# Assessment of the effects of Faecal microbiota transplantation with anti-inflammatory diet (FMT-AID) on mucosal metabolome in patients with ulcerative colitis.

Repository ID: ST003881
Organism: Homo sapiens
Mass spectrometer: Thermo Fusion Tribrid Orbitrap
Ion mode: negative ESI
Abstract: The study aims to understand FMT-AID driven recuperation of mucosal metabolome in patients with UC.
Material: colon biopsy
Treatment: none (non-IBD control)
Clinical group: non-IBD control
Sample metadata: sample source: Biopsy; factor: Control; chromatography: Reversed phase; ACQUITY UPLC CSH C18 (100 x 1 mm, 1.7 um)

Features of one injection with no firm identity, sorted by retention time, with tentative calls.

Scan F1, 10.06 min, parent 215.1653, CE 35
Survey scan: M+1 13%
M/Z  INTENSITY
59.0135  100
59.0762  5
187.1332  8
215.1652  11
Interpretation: Likely formula C12H24O3 ([M-H]-, ion C12H23O3-). Confidence 0.86.
Ranked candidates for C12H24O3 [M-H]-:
  3-hydroxylauric acid, CCCCCCCCCC(O)CC(=O)O (48%)
  something else (52%)

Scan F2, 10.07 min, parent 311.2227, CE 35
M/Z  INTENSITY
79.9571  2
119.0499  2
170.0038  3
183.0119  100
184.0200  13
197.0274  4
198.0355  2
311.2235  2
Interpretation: The ion is C18H31O4-. The spectrum may be mixed.

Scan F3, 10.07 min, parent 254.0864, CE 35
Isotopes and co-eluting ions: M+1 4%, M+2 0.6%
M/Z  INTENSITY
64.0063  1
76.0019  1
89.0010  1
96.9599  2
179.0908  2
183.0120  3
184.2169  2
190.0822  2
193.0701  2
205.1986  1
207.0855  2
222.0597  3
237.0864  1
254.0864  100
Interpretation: The ion is C11H13N2O5-. The selected precursor is its M+1 isotope peak.

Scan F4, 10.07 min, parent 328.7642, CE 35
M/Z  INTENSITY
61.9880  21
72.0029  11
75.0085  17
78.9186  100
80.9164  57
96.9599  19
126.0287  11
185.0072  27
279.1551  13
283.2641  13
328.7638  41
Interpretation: Reads as inorganic or metal-containing ion. Confidence 0.80. The spectrum may be mixed.

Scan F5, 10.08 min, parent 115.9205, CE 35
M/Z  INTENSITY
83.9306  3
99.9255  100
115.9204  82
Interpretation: Reads as inorganic or metal-containing ion. Confidence 0.65.

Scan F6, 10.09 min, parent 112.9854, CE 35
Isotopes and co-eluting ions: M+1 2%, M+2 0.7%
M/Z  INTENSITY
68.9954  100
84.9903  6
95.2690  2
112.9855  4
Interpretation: [M-H]- of C2HF3O2, probably Trifluoroacetic acid, O=C(O)C(F)(F)F. Class: Carboxylic acids and derivatives. Confidence 0.81.
Ranked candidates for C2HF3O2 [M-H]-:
  Trifluoroacetic acid, O=C(O)C(F)(F)F (81%)
  something else (19%)

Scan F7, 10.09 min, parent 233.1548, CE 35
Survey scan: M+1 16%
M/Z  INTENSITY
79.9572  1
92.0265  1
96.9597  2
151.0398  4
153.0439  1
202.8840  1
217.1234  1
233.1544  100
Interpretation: The ion is C15H21O2-.

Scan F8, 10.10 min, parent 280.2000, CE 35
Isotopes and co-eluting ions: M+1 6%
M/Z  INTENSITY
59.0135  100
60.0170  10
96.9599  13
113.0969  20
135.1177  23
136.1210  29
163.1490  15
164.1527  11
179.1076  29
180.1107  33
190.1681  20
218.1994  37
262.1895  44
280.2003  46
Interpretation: The ion is C17H27O3-. The selected precursor is its M+1 isotope peak.

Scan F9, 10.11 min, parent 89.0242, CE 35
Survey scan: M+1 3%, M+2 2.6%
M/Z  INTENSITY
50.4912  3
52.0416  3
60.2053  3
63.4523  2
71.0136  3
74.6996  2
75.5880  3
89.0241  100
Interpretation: The ion is C3H5O3-. A better scan would help confirm this.

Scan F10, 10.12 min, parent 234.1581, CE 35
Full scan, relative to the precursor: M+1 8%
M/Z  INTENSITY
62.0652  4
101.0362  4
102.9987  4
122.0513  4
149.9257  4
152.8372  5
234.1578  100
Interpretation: The ion is C15H21O2-. The selected precursor is its M+1 isotope peak.

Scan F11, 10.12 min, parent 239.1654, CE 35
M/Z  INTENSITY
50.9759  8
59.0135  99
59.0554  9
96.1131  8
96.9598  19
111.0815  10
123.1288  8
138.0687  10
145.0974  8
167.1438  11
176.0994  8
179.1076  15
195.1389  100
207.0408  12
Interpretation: Likely formula C14H24O3 ([M-H]-, ion C14H23O3-). Confidence 0.86. The spectrum may be mixed.

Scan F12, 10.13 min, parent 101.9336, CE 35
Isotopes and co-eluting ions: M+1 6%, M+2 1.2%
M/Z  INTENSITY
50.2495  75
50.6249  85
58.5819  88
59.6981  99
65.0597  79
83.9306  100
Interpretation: Reads as inorganic or metal-containing ion. A better scan would help confirm this. Confidence 0.78.

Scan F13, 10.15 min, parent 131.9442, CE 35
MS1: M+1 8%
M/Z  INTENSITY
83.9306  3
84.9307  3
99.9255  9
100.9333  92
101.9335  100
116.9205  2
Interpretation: Reads as inorganic or metal-containing ion. Confidence 0.80.

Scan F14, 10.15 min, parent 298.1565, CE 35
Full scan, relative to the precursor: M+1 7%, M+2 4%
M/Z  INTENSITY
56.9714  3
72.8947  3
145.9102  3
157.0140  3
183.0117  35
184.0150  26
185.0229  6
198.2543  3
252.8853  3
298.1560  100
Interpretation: Likely formula C16H26O3S ([M-H]-, ion C16H25O3S-). The selected precursor is its M+1 isotope peak. Confidence 0.93.

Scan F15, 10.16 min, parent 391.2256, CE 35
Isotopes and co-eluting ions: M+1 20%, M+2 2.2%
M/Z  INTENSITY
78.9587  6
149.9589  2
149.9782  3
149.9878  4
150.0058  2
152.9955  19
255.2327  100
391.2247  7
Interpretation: Tentatively CPA(16:0/0:0), CCCCCCCCCCCCCCCC(=O)OCC1COP(=O)(O)O1 or a related isomer (C19H37O6P, [M-H]-). Confidence 0.62.
Ranked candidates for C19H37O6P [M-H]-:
  CPA(16:0/0:0), CCCCCCCCCCCCCCCC(=O)OCC1COP(=O)(O)O1 (62%)
  something else (38%)

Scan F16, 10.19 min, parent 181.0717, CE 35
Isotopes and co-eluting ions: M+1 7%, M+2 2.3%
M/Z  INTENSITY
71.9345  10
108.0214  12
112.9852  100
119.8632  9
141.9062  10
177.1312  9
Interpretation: Tentative composition C6H13O6-. Much of the strong signal is not assigned to this ion.

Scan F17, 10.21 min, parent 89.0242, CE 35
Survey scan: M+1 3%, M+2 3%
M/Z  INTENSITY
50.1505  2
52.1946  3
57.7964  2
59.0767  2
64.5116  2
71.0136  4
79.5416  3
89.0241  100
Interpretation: The ion is C3H5O3-. A better scan would help confirm this.

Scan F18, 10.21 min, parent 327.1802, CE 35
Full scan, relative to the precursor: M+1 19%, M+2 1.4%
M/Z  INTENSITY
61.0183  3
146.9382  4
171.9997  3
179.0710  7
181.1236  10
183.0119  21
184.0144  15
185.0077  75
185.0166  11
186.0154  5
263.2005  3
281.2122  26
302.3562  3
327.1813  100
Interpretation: Tentative composition C18H29O3S-. The selected precursor is its M+2 isotope peak.

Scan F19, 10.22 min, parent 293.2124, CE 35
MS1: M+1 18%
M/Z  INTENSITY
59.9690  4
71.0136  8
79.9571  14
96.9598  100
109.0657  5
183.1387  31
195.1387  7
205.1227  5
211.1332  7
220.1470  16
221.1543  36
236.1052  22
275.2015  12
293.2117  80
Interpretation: Likely formula C18H30O3 ([M-H]-, ion C18H29O3-).

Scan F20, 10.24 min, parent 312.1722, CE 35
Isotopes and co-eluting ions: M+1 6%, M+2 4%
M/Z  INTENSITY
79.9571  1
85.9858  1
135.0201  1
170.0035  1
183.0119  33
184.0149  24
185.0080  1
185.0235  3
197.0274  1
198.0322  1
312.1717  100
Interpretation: Likely formula C17H28O3S ([M-H]-, ion C17H27O3S-). The selected precursor is its M+1 isotope peak. Confidence 0.93.

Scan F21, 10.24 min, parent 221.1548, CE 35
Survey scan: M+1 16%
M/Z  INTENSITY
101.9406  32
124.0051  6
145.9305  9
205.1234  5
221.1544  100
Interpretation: Tentative composition C14H21O2-. A better scan would help confirm this.

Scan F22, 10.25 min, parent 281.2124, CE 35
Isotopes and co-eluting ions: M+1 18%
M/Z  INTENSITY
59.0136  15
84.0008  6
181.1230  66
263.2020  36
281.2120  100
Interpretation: A weak lead: FA 17:2;O, C17H30O3, [M-H]-. Confidence 0.50.

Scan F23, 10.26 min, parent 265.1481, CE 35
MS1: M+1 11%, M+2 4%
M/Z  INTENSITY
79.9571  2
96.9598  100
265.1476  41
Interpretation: Likely Dodecyl sulfate, CCCCCCCCCCCCOS(=O)(=O)O or a close isomer (C12H26O4S, [M-H]-). Confidence 0.71.
Ranked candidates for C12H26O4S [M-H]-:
  Dodecyl sulfate, CCCCCCCCCCCCOS(=O)(=O)O (71%)
  something else (29%)

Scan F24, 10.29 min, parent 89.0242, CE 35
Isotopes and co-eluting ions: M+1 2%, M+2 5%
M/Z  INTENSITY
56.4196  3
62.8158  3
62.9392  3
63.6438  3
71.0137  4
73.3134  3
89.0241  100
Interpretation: The ion is C3H5O3-. A better scan would help confirm this.

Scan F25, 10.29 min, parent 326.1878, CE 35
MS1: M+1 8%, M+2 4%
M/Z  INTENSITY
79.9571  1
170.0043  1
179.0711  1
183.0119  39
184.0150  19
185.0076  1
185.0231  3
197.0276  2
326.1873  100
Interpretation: Likely formula C18H30O3S ([M-H]-, ion C18H29O3S-). The selected precursor is its M+1 isotope peak. Confidence 0.93.

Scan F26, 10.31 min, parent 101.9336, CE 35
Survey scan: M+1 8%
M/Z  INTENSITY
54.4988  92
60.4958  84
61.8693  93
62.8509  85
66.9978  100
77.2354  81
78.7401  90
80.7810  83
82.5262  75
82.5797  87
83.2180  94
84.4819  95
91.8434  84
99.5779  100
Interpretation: Reads as inorganic or metal-containing ion. A better scan would help confirm this. Confidence 0.78.

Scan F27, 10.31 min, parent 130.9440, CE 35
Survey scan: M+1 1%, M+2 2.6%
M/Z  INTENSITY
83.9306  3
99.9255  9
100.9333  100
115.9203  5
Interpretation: Reads as inorganic or metal-containing ion. Confidence 0.80.

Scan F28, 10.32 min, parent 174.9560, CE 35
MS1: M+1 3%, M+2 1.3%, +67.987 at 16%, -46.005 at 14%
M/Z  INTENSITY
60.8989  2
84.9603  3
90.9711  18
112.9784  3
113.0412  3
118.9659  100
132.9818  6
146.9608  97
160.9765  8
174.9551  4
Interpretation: Probably not a sample metabolite as such: calcium adduct ion, CaC3H3O6-. Confidence 0.89.

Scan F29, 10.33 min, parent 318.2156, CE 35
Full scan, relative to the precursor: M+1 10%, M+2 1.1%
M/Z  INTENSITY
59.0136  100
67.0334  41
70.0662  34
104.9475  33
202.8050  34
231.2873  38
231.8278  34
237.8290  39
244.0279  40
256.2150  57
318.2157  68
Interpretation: Tentative composition C20H29O3-. The selected precursor is its M+1 isotope peak.
